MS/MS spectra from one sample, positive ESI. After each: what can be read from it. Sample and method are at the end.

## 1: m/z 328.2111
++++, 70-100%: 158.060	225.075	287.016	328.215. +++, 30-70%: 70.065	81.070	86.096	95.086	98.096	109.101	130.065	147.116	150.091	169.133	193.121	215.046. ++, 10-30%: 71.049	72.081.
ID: By mass alone: 169.133 C9H17N2O+, 150.091 C9H12NO+, 147.116 C11H15+, 109.101 C8H13+, 98.096 C6H12N+, 86.096 C5H12N+, 81.070 C6H9+, 70.065 C4H8N+. Commonly read as 86.096 (leucine or isoleucine immonium), 70.065 (proline immonium), though other structures fit. Eluted at 3.1 min.

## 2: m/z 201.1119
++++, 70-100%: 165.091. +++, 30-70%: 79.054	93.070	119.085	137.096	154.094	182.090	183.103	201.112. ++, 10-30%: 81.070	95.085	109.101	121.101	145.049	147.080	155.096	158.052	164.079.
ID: Precursor loses 2 H2O to 165.091, 3 H2O to 147.080, C4H8 to 145.049, CH2O2 + H2O to 137.096. By mass alone: 145.049 C6H9O4+, 137.096 C9H13O+, 109.101 C8H13+, 95.085 C7H11+, 93.070 C7H9+, 81.070 C6H9+, 79.054 C6H7+. Eluted at 3.0 min.

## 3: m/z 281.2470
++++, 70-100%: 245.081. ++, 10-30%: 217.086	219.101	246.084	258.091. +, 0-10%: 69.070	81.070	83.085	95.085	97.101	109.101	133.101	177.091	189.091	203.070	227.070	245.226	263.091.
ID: The ion is C18H33O2+. This scan alone may not settle the call. Much of the strong signal is not assigned to this ion. Eluted at 3.1 min.

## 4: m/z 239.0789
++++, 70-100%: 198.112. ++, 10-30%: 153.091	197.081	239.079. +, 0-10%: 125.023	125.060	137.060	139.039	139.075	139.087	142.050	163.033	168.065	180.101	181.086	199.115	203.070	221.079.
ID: The ion is C12H12N2NaO2+. This ion alone may not settle the call. Much of the strong signal is not assigned to this ion. Eluted at 3.0 min.

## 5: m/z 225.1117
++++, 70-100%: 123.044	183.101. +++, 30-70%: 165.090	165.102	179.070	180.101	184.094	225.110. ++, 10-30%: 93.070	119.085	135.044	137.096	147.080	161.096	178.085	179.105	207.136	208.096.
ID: Precursor loses C2H2O to 183.101, C2H6O to 179.070, C2H4O2 to 165.090, CH2O2 + H2O to 161.096. C12H17O4+; most likely C12H16O4 as [M+H]+. No structure assigned. Confidence 0.87. Eluted at 3.0 min.

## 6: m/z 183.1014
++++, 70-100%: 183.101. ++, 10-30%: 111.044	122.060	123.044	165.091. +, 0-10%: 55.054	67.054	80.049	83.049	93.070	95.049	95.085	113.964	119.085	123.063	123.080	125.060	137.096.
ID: Precursor loses H2O to 165.091, CH2O2 to 137.096, C2H4O2 to 123.080, CH2O2 + H2O to 119.085. C10H15O3+; most likely C10H14O3 as [M+H]+. No structure assigned. Confidence 0.85. Eluted at 3.1 min.

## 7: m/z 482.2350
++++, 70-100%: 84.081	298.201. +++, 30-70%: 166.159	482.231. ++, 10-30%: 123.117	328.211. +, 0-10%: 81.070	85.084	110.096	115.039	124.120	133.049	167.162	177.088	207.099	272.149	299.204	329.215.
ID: C22H37NNaO9+; most likely C22H37NO9 as [M+Na]+. No structure assigned. This ion alone may not settle the call. Confidence 0.81. Eluted at 3.0 min.

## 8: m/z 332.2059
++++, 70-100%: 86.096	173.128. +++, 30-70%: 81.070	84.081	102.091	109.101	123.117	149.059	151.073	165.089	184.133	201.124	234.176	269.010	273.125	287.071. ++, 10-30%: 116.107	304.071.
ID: Best ion formula, uncertain: C16H30NO6+. This scan alone may not settle the call. Confidence 0.83. Eluted at 3.1 min.

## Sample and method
Source: Alternaria
MS platform: Q Exactive
Study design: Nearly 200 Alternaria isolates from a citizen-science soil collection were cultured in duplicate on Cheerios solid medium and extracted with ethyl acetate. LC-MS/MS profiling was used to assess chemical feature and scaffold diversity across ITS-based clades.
Material: fungal culture extract
Method: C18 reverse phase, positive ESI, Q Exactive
Time: 3 weeks
Extract: ethyl acetate
Data set: Chemical and Genetic Fungal Diversity
Keywords: LCMS, ALTERNARIA
